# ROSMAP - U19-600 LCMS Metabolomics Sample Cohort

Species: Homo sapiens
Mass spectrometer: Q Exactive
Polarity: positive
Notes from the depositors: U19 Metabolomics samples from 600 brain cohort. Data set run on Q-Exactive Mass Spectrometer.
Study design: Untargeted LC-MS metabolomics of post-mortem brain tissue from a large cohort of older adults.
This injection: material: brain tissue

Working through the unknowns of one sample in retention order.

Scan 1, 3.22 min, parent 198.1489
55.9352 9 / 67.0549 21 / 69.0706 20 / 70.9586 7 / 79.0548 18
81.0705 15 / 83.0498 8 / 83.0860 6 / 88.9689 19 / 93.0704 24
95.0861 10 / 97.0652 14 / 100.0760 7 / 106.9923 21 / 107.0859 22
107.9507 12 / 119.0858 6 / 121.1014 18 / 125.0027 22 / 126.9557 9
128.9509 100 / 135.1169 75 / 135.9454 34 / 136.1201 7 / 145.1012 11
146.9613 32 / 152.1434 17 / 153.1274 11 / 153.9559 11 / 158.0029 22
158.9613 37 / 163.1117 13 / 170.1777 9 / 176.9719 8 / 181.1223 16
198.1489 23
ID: Ion formula probably C11H20NO2+.

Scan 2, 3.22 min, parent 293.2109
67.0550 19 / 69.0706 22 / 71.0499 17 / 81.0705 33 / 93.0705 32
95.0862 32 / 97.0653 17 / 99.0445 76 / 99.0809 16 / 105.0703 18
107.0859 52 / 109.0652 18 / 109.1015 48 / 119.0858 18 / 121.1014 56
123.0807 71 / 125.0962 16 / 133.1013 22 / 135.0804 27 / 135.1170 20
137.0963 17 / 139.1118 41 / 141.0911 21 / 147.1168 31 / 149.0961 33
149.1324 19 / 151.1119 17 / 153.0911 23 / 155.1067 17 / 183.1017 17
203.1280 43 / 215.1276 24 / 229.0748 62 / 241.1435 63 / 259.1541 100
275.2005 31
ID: Ion formula C18H29O3+; adduct and structure open.
Assigned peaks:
275.2005 = C18H27O2+ (loss of H2O)
183.1017 = C10H15O3+ (loss of C8H14)
155.1067 = C9H15O2+ (loss of C9H14O)
153.0911 = C9H13O2+ (loss of C9H16O)
151.1119 = C10H15O+ (loss of C8H14O2)
149.1324 = C11H17+ (loss of C7H12O3)
149.0961 = C10H13O+ (loss of C8H16O2)
147.1168 = C11H15+ (loss of C7H14O3)
141.0911 = C8H13O2+ (loss of C10H16O)
139.1118 = C9H15O+ (loss of C9H14O2)
137.0963 = C9H13O+ (loss of C9H16O2)
135.1170 = C10H15+ (loss of C8H14O3)
135.0804 = C9H11O+ (loss of C9H18O2)
133.1013 = C10H13+ (loss of C8H16O3)
125.0962 = C8H13O+ (loss of C10H16O2)
123.0807 = C8H11O+ (loss of C10H18O2)
121.1014 = C9H13+ (loss of C9H16O3)
119.0858 = C9H11+ (loss of C9H18O3)
109.1015 = C8H13+ (loss of C10H16O3)
109.0652 = C7H9O+ (loss of C11H20O2)
107.0859 = C8H11+ (loss of C10H18O3)
105.0703 = C8H9+ (loss of C10H20O3)
99.0809 = C6H11O+ (loss of C12H18O2)
99.0445 = C5H7O2+ (loss of C13H22O)
97.0653 = C6H9O+ (loss of C12H20O2)
95.0862 = C7H11+ (loss of C11H18O3)
93.0705 = C7H9+
81.0705 = C6H9+
71.0499 = C4H7O+
69.0706 = C5H9+
67.0550 = C5H7+

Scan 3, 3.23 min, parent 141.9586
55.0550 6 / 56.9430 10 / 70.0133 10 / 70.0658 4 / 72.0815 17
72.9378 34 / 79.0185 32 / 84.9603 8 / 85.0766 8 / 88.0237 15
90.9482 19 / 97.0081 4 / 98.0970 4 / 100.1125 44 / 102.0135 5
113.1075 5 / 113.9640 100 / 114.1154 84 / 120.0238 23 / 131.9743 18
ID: Reads as iron adduct ion (FeC3H4NO2+). This scan alone may not settle the call.

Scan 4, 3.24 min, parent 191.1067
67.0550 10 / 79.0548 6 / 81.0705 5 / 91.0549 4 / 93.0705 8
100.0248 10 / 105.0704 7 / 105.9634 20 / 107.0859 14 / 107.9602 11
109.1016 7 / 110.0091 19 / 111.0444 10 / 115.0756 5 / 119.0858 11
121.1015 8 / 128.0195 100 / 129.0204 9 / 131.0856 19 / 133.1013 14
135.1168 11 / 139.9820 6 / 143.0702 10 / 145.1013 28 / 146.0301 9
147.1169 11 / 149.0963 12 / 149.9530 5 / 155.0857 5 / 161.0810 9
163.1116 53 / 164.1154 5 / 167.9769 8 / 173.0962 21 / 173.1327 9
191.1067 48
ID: Ion formula C12H15O2+; adduct and structure open.
Assigned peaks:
191.1067 = precursor
173.0962 = C12H13O+ (loss of H2O)
163.1116 = C11H15O+ (loss of CO)
155.0857 = C12H11+ (loss of 2 H2O)
149.0963 = C10H13O+ (loss of C2H2O)
147.1169 = C11H15+ (loss of CO2)
145.1013 = C11H13+ (loss of CH2O2)
135.1168 = C10H15+ (loss of C2O2)
133.1013 = C10H13+ (loss of C2H2O2)
131.0856 = C10H11+ (loss of C2H4O2)
121.1015 = C9H13+ (loss of C3H2O2)
119.0858 = C9H11+ (loss of C3H4O2)
115.0756 = C6H11O2+ (loss of C6H4)
111.0444 = C6H7O2+ (loss of C6H8)
109.1016 = C8H13+ (loss of C4H2O2)
107.0859 = C8H11+ (loss of C4H4O2)
105.0704 = C8H9+ (loss of C4H6O2)
93.0705 = C7H9+ (loss of C5H6O2)
91.0549 = C7H7+ (loss of C5H8O2)
81.0705 = C6H9+ (loss of C6H6O2)
79.0548 = C6H7+ (loss of C6H8O2)
67.0550 = C5H7+ (loss of C7H8O2)

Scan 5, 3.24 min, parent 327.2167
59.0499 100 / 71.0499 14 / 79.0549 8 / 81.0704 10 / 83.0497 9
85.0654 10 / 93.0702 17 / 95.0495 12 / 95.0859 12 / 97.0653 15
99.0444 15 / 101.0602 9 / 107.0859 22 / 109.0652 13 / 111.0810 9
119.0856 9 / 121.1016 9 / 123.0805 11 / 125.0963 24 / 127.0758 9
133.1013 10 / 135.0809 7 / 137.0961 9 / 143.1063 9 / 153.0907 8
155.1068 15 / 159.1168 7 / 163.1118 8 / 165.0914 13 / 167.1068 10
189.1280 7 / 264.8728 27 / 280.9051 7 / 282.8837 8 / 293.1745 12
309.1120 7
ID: C18H31O5+; most likely C18H30O5 as [M+H]+. No structure assigned.
Assigned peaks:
167.1068 = C10H15O2+ (loss of C8H16O3)
165.0914 = C10H13O2+ (loss of C8H18O3)
163.1118 = C11H15O+ (loss of C7H16O4)
159.1168 = C12H15+ (loss of C6H16O5)
155.1068 = C9H15O2+ (loss of C9H16O3)
153.0907 = C9H13O2+ (loss of C9H18O3)
143.1063 = C8H15O2+ (loss of C10H16O3)
137.0961 = C9H13O+ (loss of C9H18O4)
135.0809 = C9H11O+ (loss of C9H20O4)
133.1013 = C10H13+ (loss of C8H18O5)
127.0758 = C7H11O2+
125.0963 = C8H13O+
123.0805 = C8H11O+
121.1016 = C9H13+
119.0856 = C9H11+
111.0810 = C7H11O+
109.0652 = C7H9O+
107.0859 = C8H11+
101.0602 = C5H9O2+
99.0444 = C5H7O2+
97.0653 = C6H9O+
95.0859 = C7H11+
95.0495 = C6H7O+
93.0702 = C7H9+
85.0654 = C5H9O+
83.0497 = C5H7O+
81.0704 = C6H9+
79.0549 = C6H7+
71.0499 = C4H7O+
59.0499 = C3H7O+

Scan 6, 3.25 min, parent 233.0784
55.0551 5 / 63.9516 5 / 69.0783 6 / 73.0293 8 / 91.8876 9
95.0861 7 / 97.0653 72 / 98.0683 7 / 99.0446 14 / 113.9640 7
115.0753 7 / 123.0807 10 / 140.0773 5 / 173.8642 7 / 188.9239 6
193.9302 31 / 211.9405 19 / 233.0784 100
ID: C11H14NaO4+; most likely C11H14O4 as [M+Na]+. No structure assigned. This scan alone may not settle the call.
Assigned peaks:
233.0784 = precursor
123.0807 = C8H11O+ (loss of C3H3NaO3)
115.0753 = C6H11O2+ (loss of C5H3NaO2)
99.0446 = C5H7O2+ (loss of C6H7NaO2)
97.0653 = C6H9O+ (loss of C5H5NaO3)
95.0861 = C7H11+ (loss of C4H3NaO4)
73.0293 = C3H5O2+ (loss of C8H9NaO2)
55.0551 = C4H7+ (loss of C7H7NaO4)

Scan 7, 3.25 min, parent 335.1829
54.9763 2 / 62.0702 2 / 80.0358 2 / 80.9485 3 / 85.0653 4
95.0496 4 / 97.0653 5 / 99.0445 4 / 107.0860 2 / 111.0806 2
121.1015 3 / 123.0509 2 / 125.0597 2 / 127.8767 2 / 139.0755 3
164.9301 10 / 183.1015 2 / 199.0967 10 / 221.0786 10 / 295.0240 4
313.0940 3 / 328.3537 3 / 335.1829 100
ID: C17H28NaO5+; most likely C17H28O5 as [M+Na]+. No structure assigned. Another ion of the same compound would help confirm this.
Assigned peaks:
335.1829 = precursor
221.0786 = C10H14NaO4+ (loss of C7H14O)
199.0967 = C10H15O4+ (loss of C7H13NaO)
183.1015 = C10H15O3+ (loss of C7H13NaO2)
139.0755 = C8H11O2+ (loss of C9H17NaO3)
125.0597 = C7H9O2+
121.1015 = C9H13+
111.0806 = C7H11O+
107.0860 = C8H11+
99.0445 = C5H7O2+
97.0653 = C6H9O+
95.0496 = C6H7O+
85.0653 = C5H9O+

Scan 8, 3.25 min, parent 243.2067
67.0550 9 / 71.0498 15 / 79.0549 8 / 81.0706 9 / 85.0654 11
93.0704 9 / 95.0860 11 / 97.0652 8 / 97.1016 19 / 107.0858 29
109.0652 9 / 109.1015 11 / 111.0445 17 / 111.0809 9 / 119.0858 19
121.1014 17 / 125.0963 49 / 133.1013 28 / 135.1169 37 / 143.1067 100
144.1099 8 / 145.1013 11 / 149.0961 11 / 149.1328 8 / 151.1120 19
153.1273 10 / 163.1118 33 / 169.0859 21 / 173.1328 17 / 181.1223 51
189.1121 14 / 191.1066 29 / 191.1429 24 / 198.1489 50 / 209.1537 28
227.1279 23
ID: Ion formula probably C13H27N2O2+. This spectrum alone may not be enough to confirm it.
Assigned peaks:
198.1489 = C11H20NO2+ (loss of C2H7N)
153.1273 = C10H17O+ (loss of C3H10N2O)
151.1120 = C10H15O+ (loss of C3H12N2O)
149.1328 = C11H17+ (loss of C2H10N2O2)
143.1067 = C8H15O2+ (loss of C5H12N2)
135.1169 = C10H15+ (loss of C3H12N2O2)
133.1013 = C10H13+ (loss of C3H14N2O2)
125.0963 = C8H13O+ (loss of C5H14N2O)
121.1014 = C9H13+ (loss of C4H14N2O2)
119.0858 = C9H11+ (loss of C4H16N2O2)
111.0809 = C7H11O+ (loss of C6H16N2O)
111.0445 = C6H7O2+ (loss of C7H20N2)
109.1015 = C8H13+ (loss of C5H14N2O2)
109.0652 = C7H9O+ (loss of C6H18N2O)
107.0858 = C8H11+ (loss of C5H16N2O2)
97.1016 = C7H13+ (loss of C6H14N2O2)
97.0652 = C6H9O+ (loss of C7H18N2O)
95.0860 = C7H11+ (loss of C6H16N2O2)
93.0704 = C7H9+ (loss of C6H18N2O2)
85.0654 = C5H9O+ (loss of C8H18N2O)
81.0706 = C6H9+ (loss of C7H18N2O2)
79.0549 = C6H7+ (loss of C7H20N2O2)
71.0498 = C4H7O+ (loss of C9H20N2O)
67.0550 = C5H7+ (loss of C8H20N2O2)
Chance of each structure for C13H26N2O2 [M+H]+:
N-[4-(butanoylamino)butyl]-3-methylbutanamide, CCCC(=O)NCCCCNC(=O)CC(C)C, p=0.15
CCCCC(=O)NCCCCNC(=O)CCC (in silico), p=0.03
other, p=0.82

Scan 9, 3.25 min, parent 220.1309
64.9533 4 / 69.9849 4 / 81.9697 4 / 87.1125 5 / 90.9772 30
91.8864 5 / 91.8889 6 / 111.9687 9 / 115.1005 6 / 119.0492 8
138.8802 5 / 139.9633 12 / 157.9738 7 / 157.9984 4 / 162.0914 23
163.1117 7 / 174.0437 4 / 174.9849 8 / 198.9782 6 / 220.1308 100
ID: Likely inorganic or metal-containing ion. This scan alone may not settle the call.

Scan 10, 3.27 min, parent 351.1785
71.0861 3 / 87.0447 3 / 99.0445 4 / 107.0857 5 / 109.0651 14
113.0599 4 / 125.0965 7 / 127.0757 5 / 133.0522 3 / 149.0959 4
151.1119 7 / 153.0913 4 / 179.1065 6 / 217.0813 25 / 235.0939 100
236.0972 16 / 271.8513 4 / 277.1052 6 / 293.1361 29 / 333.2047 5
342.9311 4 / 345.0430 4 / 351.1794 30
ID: C17H28NaO6+; most likely C17H28O6 as [M+Na]+. No structure assigned.
Assigned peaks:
351.1794 = precursor
293.1361 = C14H22NaO5+ (loss of C3H6O)
277.1052 = C13H18NaO5+ (loss of C4H10O)
235.0939 = C11H16NaO4+ (loss of C6H12O2)
179.1065 = C11H15O2+ (loss of C6H13NaO4)
151.1119 = C10H15O+
149.0959 = C10H13O+
127.0757 = C7H11O2+
125.0965 = C8H13O+
113.0599 = C6H9O2+
109.0651 = C7H9O+
107.0857 = C8H11+
99.0445 = C5H7O2+

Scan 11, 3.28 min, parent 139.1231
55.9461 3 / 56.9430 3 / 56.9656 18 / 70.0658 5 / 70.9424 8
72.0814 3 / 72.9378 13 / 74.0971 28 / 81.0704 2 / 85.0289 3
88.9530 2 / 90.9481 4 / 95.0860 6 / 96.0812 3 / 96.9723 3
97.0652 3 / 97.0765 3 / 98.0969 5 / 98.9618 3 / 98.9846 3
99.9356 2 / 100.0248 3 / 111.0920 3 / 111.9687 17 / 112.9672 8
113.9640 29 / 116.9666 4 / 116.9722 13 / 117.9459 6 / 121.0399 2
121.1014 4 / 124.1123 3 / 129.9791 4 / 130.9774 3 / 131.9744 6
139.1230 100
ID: Ion formula probably C8H15N2+. This spectrum alone may not be enough to confirm it.

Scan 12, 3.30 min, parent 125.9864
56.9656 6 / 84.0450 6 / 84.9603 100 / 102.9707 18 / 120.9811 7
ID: Reads as calcium adduct ion (CaC3H4NO2+).

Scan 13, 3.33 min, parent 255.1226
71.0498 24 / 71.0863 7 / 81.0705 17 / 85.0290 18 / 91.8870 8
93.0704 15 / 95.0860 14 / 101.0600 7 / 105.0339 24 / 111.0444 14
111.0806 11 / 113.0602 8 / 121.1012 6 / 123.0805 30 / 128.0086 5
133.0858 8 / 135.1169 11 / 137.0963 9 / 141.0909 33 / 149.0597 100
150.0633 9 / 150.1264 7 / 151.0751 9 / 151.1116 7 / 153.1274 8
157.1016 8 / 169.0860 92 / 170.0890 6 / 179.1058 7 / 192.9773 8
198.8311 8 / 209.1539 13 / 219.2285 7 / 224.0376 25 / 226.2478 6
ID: C13H19O5+; most likely C13H18O5 as [M+H]+. No structure assigned.
Assigned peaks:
169.0860 = C9H13O3+ (loss of C4H6O2)
157.1016 = C12H13+ (loss of CH6O5)
153.1274 = C10H17O+ (loss of C3H2O4)
151.1116 = C10H15O+ (loss of C3H4O4)
151.0751 = C9H11O2+ (loss of C4H8O3)
149.0597 = C9H9O2+ (loss of C4H10O3)
141.0909 = C8H13O2+ (loss of C5H6O3)
137.0963 = C9H13O+ (loss of C4H6O4)
135.1169 = C10H15+ (loss of C3H4O5)
133.0858 = C6H13O3+ (loss of C7H6O2)
123.0805 = C8H11O+ (loss of C5H8O4)
121.1012 = C9H13+ (loss of C4H6O5)
113.0602 = C6H9O2+ (loss of C7H10O3)
111.0806 = C7H11O+ (loss of C6H8O4)
111.0444 = C6H7O2+ (loss of C7H12O3)
105.0339 = C7H5O+ (loss of C6H14O4)
101.0600 = C5H9O2+ (loss of C8H10O3)
95.0860 = C7H11+ (loss of C6H8O5)
93.0704 = C7H9+ (loss of C6H10O5)
85.0290 = C4H5O2+ (loss of C9H14O3)
81.0705 = C6H9+ (loss of C7H10O5)
71.0863 = C5H11+ (loss of C8H8O5)
71.0498 = C4H7O+ (loss of C9H12O4)

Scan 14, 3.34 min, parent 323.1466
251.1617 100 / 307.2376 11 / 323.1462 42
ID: Ion formula probably C15H24NaO6+. This scan alone may not settle the call.
Assigned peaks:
323.1462 = precursor
251.1617 = C13H24NaO3+ (loss of C2O3)

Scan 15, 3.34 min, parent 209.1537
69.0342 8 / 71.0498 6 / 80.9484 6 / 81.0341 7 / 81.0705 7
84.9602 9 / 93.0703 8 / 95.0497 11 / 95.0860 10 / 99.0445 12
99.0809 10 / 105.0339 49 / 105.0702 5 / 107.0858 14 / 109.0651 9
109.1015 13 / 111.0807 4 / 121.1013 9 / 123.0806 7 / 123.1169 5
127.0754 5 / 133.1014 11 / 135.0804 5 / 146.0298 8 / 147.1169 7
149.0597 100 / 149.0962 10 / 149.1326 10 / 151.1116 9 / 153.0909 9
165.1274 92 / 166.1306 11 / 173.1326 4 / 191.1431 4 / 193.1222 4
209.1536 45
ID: C13H21O2+; most likely C13H20O2 as [M+H]+. No structure assigned.
Assigned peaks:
209.1536 = precursor
193.1222 = C12H17O2+ (loss of CH4)
173.1326 = C13H17+ (loss of 2 H2O)
165.1274 = C11H17O+ (loss of C2H4O)
153.0909 = C9H13O2+ (loss of C4H8)
151.1116 = C10H15O+ (loss of C3H6O)
149.1326 = C11H17+ (loss of C2H4O2)
149.0962 = C10H13O+ (loss of C3H8O)
147.1169 = C11H15+ (loss of C2H6O2)
135.0804 = C9H11O+ (loss of C4H10O)
133.1014 = C10H13+ (loss of C3H8O2)
127.0754 = C7H11O2+ (loss of C6H10)
123.1169 = C9H15+ (loss of C4H6O2)
123.0806 = C8H11O+ (loss of C5H10O)
121.1013 = C9H13+ (loss of C4H8O2)
109.1015 = C8H13+ (loss of C5H8O2)
109.0651 = C7H9O+ (loss of C6H12O)
107.0858 = C8H11+ (loss of C5H10O2)
105.0702 = C8H9+ (loss of C5H12O2)
105.0339 = C7H5O+ (loss of C6H16O)
99.0809 = C6H11O+ (loss of C7H10O)
99.0445 = C5H7O2+ (loss of C8H14)
95.0860 = C7H11+ (loss of C6H10O2)
95.0497 = C6H7O+ (loss of C7H14O)
93.0703 = C7H9+ (loss of C6H12O2)
81.0705 = C6H9+ (loss of C7H12O2)
81.0341 = C5H5O+ (loss of C8H16O)
71.0498 = C4H7O+ (loss of C9H14O)
69.0342 = C4H5O+ (loss of C9H16O)

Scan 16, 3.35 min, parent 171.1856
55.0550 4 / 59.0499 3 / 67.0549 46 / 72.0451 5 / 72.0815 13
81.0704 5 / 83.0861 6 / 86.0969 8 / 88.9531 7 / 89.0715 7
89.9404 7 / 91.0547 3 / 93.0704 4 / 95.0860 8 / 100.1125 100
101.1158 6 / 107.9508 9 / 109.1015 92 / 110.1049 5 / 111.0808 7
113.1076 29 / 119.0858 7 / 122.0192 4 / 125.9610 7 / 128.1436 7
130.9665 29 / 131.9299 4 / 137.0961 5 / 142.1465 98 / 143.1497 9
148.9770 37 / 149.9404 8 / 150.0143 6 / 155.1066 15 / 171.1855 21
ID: C10H23N2+; most likely C10H22N2 as [M+H]+. No structure assigned.
Assigned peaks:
171.1855 = precursor
128.1436 = C8H18N+ (loss of C2H5N)
113.1076 = C6H13N2+ (loss of C4H10)
100.1125 = C6H14N+ (loss of C4H9N)
93.0704 = C7H9+ (loss of C3H14N2)
86.0969 = C5H12N+ (loss of C5H11N)
83.0861 = C6H11+ (loss of C4H12N2)
81.0704 = C6H9+ (loss of C4H14N2)
72.0815 = C4H10N+ (loss of C6H13N)
67.0549 = C5H7+ (loss of C5H16N2)
55.0550 = C4H7+ (loss of C6H16N2)
